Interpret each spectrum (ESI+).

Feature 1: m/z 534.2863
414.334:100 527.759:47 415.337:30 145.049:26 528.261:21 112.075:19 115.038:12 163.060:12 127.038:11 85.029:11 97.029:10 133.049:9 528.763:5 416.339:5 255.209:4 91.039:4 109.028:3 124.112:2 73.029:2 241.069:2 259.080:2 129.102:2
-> Tentative composition C25H44NO11+. Much of the strong signal is not assigned to this ion. It comes off at 4.0 min.

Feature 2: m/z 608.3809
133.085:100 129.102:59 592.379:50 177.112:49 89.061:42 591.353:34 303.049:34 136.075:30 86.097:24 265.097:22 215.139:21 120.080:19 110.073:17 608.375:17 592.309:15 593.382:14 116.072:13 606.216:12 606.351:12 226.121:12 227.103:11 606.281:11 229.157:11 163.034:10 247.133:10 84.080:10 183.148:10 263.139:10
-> Tentative composition C26H58NO14+. It comes off at 3.9 min.
Peak formulas, by exact mass: 591.353 C26H55O14+ (loss of NH3); 247.133 C15H19O3+; 229.157 C16H21O+; 226.121 C15H16NO+; 177.112 C8H17O4+; 133.085 C6H13O3+; 89.061 C4H9O2+

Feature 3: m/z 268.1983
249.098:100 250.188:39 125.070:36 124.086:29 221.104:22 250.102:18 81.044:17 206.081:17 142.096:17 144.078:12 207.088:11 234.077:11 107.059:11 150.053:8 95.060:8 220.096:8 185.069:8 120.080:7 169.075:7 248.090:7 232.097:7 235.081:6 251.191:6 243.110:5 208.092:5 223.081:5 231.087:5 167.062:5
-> Tentative composition C14H26N3O2+. This scan alone may not settle the call. It comes off at 3.8 min.

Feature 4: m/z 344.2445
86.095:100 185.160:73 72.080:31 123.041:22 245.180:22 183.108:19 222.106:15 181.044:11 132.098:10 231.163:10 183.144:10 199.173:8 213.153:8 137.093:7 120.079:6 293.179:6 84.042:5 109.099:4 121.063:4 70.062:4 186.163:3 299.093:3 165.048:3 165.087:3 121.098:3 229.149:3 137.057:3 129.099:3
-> Tentative composition C18H34NO5+. This spectrum alone may not be enough to confirm it. Much of the strong signal is not assigned to this ion. It comes off at 3.7 min.

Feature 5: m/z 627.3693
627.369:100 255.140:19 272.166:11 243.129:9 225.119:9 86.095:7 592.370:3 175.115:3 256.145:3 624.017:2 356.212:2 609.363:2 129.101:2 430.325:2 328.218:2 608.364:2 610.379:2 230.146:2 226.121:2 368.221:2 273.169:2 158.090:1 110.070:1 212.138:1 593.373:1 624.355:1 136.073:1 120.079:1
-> Precursor loses H2O to 609.363. Low-mass fragments fit 86.095 C5H12N+. Possible markers: 86.095 (leucine or isoleucine immonium). It comes off at 3.8 min.

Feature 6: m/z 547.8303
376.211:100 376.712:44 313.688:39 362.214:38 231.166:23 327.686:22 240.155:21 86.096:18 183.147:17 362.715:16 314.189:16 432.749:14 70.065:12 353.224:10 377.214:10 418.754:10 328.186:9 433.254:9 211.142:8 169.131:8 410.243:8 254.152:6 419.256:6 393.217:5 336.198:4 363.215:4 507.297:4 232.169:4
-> Low-mass fragments fit 86.096 C5H12N+, 70.065 C4H8N+. Possible markers: 86.096 (leucine or isoleucine immonium). It comes off at 4.5 min.

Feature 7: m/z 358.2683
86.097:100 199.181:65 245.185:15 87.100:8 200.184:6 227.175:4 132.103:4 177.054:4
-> Likely formula C18H35N3O4 ([M+H]+, ion C18H36N3O4+). It comes off at 4.0 min.
Peak formulas, by exact mass: 245.185 C12H25N2O3+ (loss of C6H11NO); 227.175 C12H23N2O2+ (loss of C6H13NO2); 199.181 C11H23N2O+ (loss of C7H13NO3); 132.103 C6H14NO2+; 86.097 C5H12N+
Chance of each structure for C18H35N3O4 [M+H]+: Leu-leu-leu, CC(C)CC(N)C(=O)NC(CC(C)C)C(=O)NC(CC(C)C)C(=O)O (0.15); Ile-Ile-Ile, CCC(C)C(N)C(=O)NC(C(=O)NC(C(=O)O)C(C)CC)C(C)CC (0.04); something else (0.81)

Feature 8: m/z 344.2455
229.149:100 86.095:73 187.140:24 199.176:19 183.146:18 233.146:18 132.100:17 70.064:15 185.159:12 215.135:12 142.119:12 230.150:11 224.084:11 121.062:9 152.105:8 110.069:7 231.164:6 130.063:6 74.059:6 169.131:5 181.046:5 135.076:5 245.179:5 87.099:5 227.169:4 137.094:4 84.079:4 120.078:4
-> Tentative composition C18H34NO5+. This spectrum alone may not be enough to confirm it. Much of the strong signal is not assigned to this ion. It comes off at 3.6 min.

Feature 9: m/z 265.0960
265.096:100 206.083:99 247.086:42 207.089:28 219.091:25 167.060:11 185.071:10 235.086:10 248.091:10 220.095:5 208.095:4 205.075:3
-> Likely Perlolyrine, OCc1ccc(-c2nccc3c2[nH]c2ccccc23)o1 (C16H12N2O2, [M+H]+). It comes off at 3.9 min.
Peak formulas, by exact mass: 265.096 precursor; 247.086 C16H11N2O+ (loss of H2O); 235.086 C15H11N2O+ (loss of CH2O); 219.091 C15H11N2+ (loss of CH2O2); 185.071 C11H9N2O+ (loss of C5H4O); 167.060 C11H7N2+ (loss of C5H6O2)
Chance of each structure for C16H12N2O2 [M+H]+: Perlolyrine, OCc1ccc(-c2nccc3c2[nH]c2ccccc23)o1 (0.74); something else (0.26)

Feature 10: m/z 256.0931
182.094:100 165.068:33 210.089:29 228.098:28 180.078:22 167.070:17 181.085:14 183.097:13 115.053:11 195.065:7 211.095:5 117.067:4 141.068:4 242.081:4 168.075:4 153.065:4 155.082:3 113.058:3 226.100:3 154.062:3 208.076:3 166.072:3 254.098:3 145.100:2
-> [M+H]+ of C15H13NO3; best candidate, uncertain: O=Cc1ccc2n1C(Cc1ccccc1)C(=O)OC2. This scan alone may not settle the call. It comes off at 4.5 min.
Peak formulas, by exact mass: 242.081 C14H12NO3+ (loss of CH2); 210.089 C14H12NO+ (loss of CH2O2); 182.094 C13H12N+ (loss of C2H2O3); 167.070 C9H11O3+ (loss of C6H3N); 165.068 C13H9+ (loss of C2H5NO3); 115.053 C9H7+ (loss of C6H7NO3)
Chance of each structure for C15H13NO3 [M+H]+: O=Cc1ccc2n1C(Cc1ccccc1)C(=O)OC2 (0.53); O=C(O)Cc1cc2c([nH]1)C(=O)c1ccccc1CC2 (0.03); something else (0.44)

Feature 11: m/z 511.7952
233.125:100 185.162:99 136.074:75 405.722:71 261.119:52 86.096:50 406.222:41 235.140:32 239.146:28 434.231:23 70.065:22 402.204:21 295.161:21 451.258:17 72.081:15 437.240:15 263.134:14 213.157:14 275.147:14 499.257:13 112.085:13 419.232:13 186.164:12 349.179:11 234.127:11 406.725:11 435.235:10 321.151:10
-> Low-mass fragments fit 86.096 C5H12N+, 72.081 C4H10N+, 70.065 C4H8N+. Possible markers: 86.096 (leucine or isoleucine immonium), 70.065 (proline immonium). It comes off at 4.2 min.

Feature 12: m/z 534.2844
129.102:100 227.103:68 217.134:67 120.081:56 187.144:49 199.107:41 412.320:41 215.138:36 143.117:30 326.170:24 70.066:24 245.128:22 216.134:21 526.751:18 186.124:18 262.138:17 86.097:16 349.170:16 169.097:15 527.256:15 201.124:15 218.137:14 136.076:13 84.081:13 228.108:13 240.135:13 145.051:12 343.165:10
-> Tentative composition C26H40N5O7+. This ion alone may not settle the call. It comes off at 3.9 min.
Peak formulas, by exact mass: 349.170 C13H25N4O7+ (loss of C13H15N); 343.165 C19H23N2O4+ (loss of C7H17N3O3); 262.138 C10H20N3O5+; 245.128 C14H17N2O2+; 240.135 C11H18N3O3+; 227.103 C10H15N2O4+; 217.134 C13H17N2O+; 216.134 C9H18N3O3+; 215.138 C10H19N2O3+; 201.124 C9H17N2O3+; 199.107 C9H15N2O3+; 187.144 C9H19N2O2+; 186.124 C8H16N3O2+; 169.097 C8H13N2O2+; 143.117 C7H15N2O+; 136.076 C8H10NO+; 129.102 C6H13N2O+; 120.081 C8H10N+; 86.097 C5H12N+; 84.081 C5H10N+; 70.066 C4H8N+

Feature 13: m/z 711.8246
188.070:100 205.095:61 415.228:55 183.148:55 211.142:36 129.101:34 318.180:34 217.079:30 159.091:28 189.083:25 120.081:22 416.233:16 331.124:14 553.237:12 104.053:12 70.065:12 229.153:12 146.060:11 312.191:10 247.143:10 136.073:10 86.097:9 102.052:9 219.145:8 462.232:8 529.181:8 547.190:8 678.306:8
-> Low-mass fragments fit 120.081 C8H10N+, 86.097 C5H12N+, 70.065 C4H8N+. Possible markers: 120.081 (phenylalanine immonium). It comes off at 4.1 min.

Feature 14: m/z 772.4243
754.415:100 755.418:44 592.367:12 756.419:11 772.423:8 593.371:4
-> Precursor loses H2O to 754.415, C6H12O6 to 592.367. It comes off at 3.8 min.

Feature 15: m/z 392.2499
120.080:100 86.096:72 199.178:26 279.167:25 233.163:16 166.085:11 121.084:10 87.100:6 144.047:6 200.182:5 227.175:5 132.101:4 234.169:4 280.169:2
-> Likely formula C21H33N3O4 ([M+H]+, ion C21H34N3O4+). This scan alone may not settle the call. It comes off at 4.1 min.
Peak formulas, by exact mass: 279.167 C15H23N2O3+ (loss of C6H11NO); 233.163 C14H21N2O+ (loss of C7H13NO3); 227.175 C12H23N2O2+ (loss of C9H11NO2); 199.178 C11H23N2O+ (loss of C10H11NO3); 166.085 C9H12NO2+; 120.080 C8H10N+; 86.096 C5H12N+

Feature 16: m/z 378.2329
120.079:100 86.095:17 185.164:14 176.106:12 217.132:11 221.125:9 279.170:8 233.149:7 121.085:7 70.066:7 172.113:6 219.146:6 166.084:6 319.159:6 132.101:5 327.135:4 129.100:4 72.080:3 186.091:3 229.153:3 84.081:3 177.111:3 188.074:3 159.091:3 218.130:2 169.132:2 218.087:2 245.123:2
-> [M+H]+ of C20H31N3O4; a weak lead is Ile-Phe-Val, CCC(C)C(N)C(=O)NC(Cc1ccccc1)C(=O)NC(C(=O)O)C(C)C or something close to it. It comes off at 3.9 min.
Peak formulas, by exact mass: 279.170 C15H23N2O3+ (loss of C5H9NO); 233.149 C10H21N2O4+ (loss of C10H11N); 217.132 C13H17N2O+ (loss of C7H15NO3); 185.164 C10H21N2O+ (loss of C10H11NO3); 176.106 C11H14NO+; 172.113 C12H14N+; 132.101 C6H14NO2+; 120.079 C8H10N+; 86.095 C5H12N+; 70.066 C4H8N+

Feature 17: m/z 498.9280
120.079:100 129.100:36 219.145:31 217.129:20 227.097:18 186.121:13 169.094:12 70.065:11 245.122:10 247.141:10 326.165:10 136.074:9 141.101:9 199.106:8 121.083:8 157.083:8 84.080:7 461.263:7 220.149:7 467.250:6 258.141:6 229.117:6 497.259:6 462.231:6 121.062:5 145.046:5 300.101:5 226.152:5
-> Low-mass fragments fit 84.080 C5H10N+, 70.065 C4H8N+. It comes off at 4.3 min.

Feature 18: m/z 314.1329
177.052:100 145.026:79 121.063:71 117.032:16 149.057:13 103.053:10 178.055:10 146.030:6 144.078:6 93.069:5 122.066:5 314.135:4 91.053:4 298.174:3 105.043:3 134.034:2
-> Tentative formulas, best first: C13H20N3O6+, score 0.11. It comes off at 4.4 min.

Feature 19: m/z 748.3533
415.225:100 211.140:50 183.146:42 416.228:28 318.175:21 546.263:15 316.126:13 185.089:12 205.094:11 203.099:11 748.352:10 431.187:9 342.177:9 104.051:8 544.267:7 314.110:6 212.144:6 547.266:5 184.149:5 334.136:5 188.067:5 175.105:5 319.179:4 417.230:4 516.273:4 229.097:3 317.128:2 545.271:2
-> Unassigned. It comes off at 4.4 min.

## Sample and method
Source given for the study: food metagenome
Instrument: maXis
Study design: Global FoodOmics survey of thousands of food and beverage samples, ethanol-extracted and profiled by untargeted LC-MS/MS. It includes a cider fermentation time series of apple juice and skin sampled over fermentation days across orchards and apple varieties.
Extract: ethanol-water
Method: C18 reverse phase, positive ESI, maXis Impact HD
Material: food
Project: GFOP - Food - Plate1-26;28
MassIVE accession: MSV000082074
